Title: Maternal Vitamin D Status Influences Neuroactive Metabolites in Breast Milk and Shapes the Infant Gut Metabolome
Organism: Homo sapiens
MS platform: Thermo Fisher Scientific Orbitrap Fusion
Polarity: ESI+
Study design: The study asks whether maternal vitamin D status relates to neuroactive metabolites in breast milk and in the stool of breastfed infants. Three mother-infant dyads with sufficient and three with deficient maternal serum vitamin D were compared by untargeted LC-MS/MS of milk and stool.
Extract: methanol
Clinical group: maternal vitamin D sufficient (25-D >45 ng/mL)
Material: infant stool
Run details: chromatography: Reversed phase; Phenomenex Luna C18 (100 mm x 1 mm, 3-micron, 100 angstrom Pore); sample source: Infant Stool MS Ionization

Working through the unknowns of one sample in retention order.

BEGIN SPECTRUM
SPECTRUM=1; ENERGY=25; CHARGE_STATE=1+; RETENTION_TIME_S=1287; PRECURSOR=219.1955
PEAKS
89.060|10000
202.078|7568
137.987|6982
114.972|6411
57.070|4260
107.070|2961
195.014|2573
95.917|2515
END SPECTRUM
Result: Likely formula C12H26O3 ([M+H]+, ion C12H27O3+). Much of the strong signal is not assigned to this ion.

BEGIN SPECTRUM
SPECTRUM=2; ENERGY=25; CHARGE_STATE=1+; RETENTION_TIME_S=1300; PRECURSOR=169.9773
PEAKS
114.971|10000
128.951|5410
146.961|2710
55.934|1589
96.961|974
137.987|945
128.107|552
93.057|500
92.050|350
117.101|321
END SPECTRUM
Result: Likely inorganic or metal-containing ion.

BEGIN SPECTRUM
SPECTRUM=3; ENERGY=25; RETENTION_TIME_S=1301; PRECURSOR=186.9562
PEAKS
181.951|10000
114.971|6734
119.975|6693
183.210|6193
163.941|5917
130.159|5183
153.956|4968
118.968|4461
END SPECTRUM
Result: Likely inorganic or metal-containing ion.

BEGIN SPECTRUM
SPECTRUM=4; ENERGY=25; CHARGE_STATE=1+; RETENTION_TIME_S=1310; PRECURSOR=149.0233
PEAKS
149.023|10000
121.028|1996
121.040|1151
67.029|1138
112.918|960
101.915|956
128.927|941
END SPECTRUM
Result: Tentative composition C8H5O3+. Possibly formed in the source.

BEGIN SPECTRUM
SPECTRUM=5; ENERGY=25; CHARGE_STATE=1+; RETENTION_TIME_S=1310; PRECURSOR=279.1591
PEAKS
149.023|10000 [C8H5O3+]
167.034|654 [C8H7O4+]
150.027|536
202.078|463
57.070|235
71.086|191
259.277|188
END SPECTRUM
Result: [M+H]+ of C16H22O4; a weak lead is MEHP, CCCCC(CC)COC(=O)c1ccccc1C(=O)O or something close to it. Class: Benzene and substituted derivatives.
Chance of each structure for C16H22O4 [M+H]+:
- MEHP, CCCCC(CC)COC(=O)c1ccccc1C(=O)O (42%)
- Octyl hydrogen phthalate, CCCCCCCCOC(=O)c1ccccc1C(=O)O (4%)
- not listed (54%)

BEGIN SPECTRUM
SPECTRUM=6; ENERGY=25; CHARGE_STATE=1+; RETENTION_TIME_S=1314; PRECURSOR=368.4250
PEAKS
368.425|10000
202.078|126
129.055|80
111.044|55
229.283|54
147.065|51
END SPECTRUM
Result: Tentative composition C25H54N+.

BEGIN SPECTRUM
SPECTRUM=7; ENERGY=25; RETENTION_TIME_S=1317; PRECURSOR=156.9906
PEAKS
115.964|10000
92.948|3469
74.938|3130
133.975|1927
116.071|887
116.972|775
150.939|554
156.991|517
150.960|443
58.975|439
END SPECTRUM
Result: Likely inorganic or metal-containing ion.

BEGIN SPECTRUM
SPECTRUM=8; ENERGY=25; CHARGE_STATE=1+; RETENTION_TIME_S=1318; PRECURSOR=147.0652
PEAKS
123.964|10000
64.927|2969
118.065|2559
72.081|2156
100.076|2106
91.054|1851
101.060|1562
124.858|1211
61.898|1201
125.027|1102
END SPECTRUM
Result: Ion formula C6H11O4+; adduct and structure open. Much of the strong signal is not assigned to this ion.

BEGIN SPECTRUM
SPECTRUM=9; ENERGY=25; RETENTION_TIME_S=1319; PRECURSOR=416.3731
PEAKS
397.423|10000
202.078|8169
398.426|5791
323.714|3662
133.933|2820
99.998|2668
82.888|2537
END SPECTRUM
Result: Tentative composition C24H50NO4+. A better scan would help confirm this. Much of the strong signal is not assigned to this ion.

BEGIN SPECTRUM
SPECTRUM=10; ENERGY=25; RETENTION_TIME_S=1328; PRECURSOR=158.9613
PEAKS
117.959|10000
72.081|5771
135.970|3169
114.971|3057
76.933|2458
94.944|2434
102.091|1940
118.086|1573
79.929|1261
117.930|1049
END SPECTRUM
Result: Likely inorganic or metal-containing ion.

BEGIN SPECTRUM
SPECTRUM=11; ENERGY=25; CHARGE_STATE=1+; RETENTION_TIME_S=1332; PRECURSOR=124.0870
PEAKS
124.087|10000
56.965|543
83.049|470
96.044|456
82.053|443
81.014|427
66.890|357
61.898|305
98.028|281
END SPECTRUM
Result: Tentative composition C6H10N3+. A better scan would help confirm this.

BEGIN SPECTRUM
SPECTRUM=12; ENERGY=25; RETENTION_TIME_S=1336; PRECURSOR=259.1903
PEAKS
129.055|10000 [C6H9O3+]
111.044|8169 [C6H7O2+]
101.060|7104 [C5H9O2+]
147.065|5830 [C6H11O4+]
202.078|1857
57.070|1328 [C4H9+]
150.939|1188
71.086|1002 [C5H11+]
137.983|936
194.940|848
END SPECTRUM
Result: [M+H]+ of C14H26O4; probably Mono(2-ethylhexyl) adipate, CCCCC(CC)COC(=O)CCCCC(=O)O or a near isomer. Class: Fatty Acyls.
Chance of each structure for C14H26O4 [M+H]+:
- Mono(2-ethylhexyl) adipate, CCCCC(CC)COC(=O)CCCCC(=O)O (20%)
- Diisobutyl adipate, CC(C)COC(=O)CCCCC(=O)OCC(C)C (4%)
- not listed (76%)

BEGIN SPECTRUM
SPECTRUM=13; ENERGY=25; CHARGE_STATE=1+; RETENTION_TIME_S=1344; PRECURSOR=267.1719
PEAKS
98.984|10000 [H4O4P+]
155.047|762 [C4H12O4P+]
211.109|401 [C8H20O4P+ (C4H8 lost)]
202.078|224
116.995|129
267.172|127 [precursor]
203.139|115
95.086|103
END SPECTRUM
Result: Tentatively Tributyl phosphate, CCCCOP(=O)(OCCCC)OCCCC (C12H27O4P, [M+H]+). Class: Organic phosphoric acids and derivatives.
Chance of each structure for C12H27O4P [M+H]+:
- Tributyl phosphate, CCCCOP(=O)(OCCCC)OCCCC (61%)
- not listed (39%)

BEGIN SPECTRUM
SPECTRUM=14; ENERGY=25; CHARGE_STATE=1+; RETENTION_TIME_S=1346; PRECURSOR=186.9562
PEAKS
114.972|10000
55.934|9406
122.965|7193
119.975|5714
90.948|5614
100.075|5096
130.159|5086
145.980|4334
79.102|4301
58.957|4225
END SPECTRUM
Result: Likely inorganic or metal-containing ion.

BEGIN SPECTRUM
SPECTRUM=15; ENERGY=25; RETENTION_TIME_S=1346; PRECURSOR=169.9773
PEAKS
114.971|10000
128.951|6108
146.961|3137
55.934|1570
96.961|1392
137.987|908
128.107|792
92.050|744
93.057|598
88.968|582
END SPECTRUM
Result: Likely inorganic or metal-containing ion.

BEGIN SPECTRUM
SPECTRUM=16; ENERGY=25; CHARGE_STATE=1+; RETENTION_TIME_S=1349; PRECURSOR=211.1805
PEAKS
83.086|10000 [C6H11+]
129.102|3284 [C6H13N2O+ (C6H10 lost)]
55.054|3271 [C4H7+]
128.951|2961
114.971|2561
146.961|1920
169.977|1494
211.180|1432 [precursor]
137.987|872
202.078|764
END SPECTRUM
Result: Likely formula C12H22N2O ([M+H]+, ion C12H23N2O+).
Chance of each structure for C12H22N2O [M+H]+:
- N,N-dicyclohexylnitrous amide, O=NN(C1CCCCC1)C1CCCCC1 (52%)
- not listed (48%)

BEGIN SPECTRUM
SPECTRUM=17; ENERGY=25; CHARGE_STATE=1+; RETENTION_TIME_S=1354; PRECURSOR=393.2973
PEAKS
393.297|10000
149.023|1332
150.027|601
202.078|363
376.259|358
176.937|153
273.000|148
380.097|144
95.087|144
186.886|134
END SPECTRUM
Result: Ion formula C22H42NaO4+; adduct and structure open. A better scan would help confirm this.

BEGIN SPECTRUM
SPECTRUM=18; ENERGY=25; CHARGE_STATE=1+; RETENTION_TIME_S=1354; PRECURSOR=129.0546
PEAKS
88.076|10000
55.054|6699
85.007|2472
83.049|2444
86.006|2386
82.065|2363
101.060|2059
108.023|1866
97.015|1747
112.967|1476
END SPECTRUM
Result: Ion formula C6H9O3+; adduct and structure open. Possibly formed in the source. Much of the strong signal is not assigned to this ion.

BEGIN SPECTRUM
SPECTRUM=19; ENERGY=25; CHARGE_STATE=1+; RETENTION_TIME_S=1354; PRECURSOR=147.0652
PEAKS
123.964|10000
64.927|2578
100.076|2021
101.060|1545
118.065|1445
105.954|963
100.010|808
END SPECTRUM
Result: Ion formula C6H11O4+; adduct and structure open. Much of the strong signal is not assigned to this ion.

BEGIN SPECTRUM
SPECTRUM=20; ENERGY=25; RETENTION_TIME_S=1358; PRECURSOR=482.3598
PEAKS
104.107|10000 [C5H14NO+]
482.362|2793 [precursor]
184.073|1219 [C5H15NO4P+]
202.078|531
86.097|506 [C5H12N+]
125.000|369
105.110|332
214.873|260
249.166|220
328.928|203
END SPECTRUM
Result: Likely the lipid LPC O-16:0 (C24H52NO6P, [M+H]+).

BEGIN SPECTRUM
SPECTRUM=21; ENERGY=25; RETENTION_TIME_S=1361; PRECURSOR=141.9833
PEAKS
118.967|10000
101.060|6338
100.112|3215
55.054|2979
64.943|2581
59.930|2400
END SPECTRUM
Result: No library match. Formula: undetermined.

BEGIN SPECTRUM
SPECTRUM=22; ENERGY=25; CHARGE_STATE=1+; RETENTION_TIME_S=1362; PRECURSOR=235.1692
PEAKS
235.169|10000 [precursor]
179.107|2347 [C11H15O2+ (C4H8 lost)]
57.070|1239 [C4H9+]
195.088|240
202.078|229
219.138|117 [C14H19O2+ (CH4 lost)]
123.044|98 [C7H7O2+]
164.177|85
183.108|81
141.842|75
END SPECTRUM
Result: [M+H]+ of C15H22O2; a weak lead is 3,5-Ditert-butyl-4-hydroxybenzaldehyde, CC(C)(C)c1cc(C=O)cc(C(C)(C)C)c1O or something close to it.
Chance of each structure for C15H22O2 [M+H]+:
- 3,5-Ditert-butyl-4-hydroxybenzaldehyde, CC(C)(C)c1cc(C=O)cc(C(C)(C)C)c1O (50%)
- 3,5-Di-tert-butylsalicylaldehyde, CC(C)(C)c1cc(C=O)c(O)c(C(C)(C)C)c1 (6%)
- not listed (44%)

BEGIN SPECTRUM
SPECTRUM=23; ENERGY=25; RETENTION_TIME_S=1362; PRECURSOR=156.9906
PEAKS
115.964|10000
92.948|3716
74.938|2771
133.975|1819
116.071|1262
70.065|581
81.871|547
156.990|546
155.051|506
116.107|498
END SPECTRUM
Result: Likely inorganic or metal-containing ion.

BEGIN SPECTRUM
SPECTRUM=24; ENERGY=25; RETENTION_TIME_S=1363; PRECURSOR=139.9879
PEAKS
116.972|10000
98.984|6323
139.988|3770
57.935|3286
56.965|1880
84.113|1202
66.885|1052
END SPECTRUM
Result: Likely inorganic or metal-containing ion.

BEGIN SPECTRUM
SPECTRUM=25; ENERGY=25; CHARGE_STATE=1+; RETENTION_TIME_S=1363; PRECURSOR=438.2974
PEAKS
438.298|10000 [precursor]
266.284|7778 [C18H36N+]
284.295|4038 [C18H38NO+]
420.288|2462 [C21H43NO5P+ (H2O lost)]
202.078|1630
267.288|1224
315.110|681
382.145|613
170.844|604
END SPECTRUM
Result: Likely the lipid LPE O-16:1 (C21H44NO6P, [M+H]+).

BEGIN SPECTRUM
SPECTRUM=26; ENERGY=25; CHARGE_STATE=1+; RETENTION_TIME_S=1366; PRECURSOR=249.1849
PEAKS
249.185|10000 [precursor]
193.122|5835 [C12H17O2+ (C4H8 lost)]
202.078|1753
57.070|1534 [C4H9+]
137.060|980 [C8H9O2+]
60.950|734
221.840|688
239.156|665
129.080|599
END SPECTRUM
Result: Tentatively 3',5'-Bis(tert-butyl)-4'-hydroxyacetophenone, CC(=O)c1cc(C(C)(C)C)c(O)c(C(C)(C)C)c1 (C16H24O2, [M+H]+).
Chance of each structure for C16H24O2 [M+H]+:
- 3',5'-Bis(tert-butyl)-4'-hydroxyacetophenone, CC(=O)c1cc(C(C)(C)C)c(O)c(C(C)(C)C)c1 (55%)
- 1-(3,5-ditert-butyl-2-hydroxyphenyl)ethanone, CC(=O)c1cc(C(C)(C)C)cc(C(C)(C)C)c1O (3%)
- 7-tert-butyl-2,2,8-trimethyl-3,4-dihydrochromen-6-ol, Cc1c2c(cc(O)c1C(C)(C)C)CCC(C)(C)O2 (3%)
- not listed (39%)

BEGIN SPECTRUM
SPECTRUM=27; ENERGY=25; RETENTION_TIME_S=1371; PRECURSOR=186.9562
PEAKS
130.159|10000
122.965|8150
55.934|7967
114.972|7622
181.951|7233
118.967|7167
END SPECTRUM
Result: Likely inorganic or metal-containing ion.

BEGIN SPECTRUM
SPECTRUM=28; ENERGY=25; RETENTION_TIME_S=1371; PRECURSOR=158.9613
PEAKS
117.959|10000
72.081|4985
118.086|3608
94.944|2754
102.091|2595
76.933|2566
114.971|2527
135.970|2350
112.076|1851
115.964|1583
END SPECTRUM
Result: Likely inorganic or metal-containing ion.

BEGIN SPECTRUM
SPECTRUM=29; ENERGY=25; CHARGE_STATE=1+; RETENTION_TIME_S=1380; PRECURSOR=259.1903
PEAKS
129.055|10000 [C6H9O3+]
101.060|7573 [C5H9O2+]
111.044|7065 [C6H7O2+]
147.065|6133 [C6H11O4+]
71.085|2330 [C5H11+]
202.078|2014
55.054|1416 [C4H7+]
230.248|1052
83.049|970 [C5H7O+]
57.070|891 [C4H9+]
END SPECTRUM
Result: [M+H]+ of C14H26O4; probably Mono(2-ethylhexyl) adipate, CCCCC(CC)COC(=O)CCCCC(=O)O or a near isomer. Class: Fatty Acyls.
Chance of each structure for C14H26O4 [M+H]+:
- Mono(2-ethylhexyl) adipate, CCCCC(CC)COC(=O)CCCCC(=O)O (20%)
- Diisobutyl adipate, CC(C)COC(=O)CCCCC(=O)OCC(C)C (4%)
- not listed (76%)

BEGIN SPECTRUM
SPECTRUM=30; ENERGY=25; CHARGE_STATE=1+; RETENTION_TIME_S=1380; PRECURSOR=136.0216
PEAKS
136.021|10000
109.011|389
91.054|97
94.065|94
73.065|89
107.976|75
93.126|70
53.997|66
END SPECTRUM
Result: Ion formula C7H6NS+; adduct and structure open.

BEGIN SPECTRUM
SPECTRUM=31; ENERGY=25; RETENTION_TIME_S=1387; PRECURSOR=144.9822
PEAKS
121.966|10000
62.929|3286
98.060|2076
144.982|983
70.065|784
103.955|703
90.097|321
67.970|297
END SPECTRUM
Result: Likely inorganic or metal-containing ion.

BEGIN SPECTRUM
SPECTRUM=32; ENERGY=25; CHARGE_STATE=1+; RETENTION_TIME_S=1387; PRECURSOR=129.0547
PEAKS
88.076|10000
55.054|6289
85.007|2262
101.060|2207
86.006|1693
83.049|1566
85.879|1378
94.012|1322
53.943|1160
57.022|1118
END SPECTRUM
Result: Ion formula C6H9O3+; adduct and structure open. Much of the strong signal is not assigned to this ion.

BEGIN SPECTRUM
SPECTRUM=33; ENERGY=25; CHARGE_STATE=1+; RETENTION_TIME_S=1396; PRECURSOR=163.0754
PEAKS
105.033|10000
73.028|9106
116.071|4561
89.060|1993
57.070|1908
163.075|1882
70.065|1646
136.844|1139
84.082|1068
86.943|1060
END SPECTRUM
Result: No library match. Formula: undetermined. By mass alone: 70.065 C4H8N+, 57.070 C4H9+. Often a marker: 70.065 (proline immonium); isomers are possible.

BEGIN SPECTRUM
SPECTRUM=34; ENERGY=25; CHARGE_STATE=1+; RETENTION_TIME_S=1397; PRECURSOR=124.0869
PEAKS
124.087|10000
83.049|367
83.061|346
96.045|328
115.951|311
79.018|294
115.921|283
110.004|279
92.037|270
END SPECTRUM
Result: Tentative composition C6H10N3+.
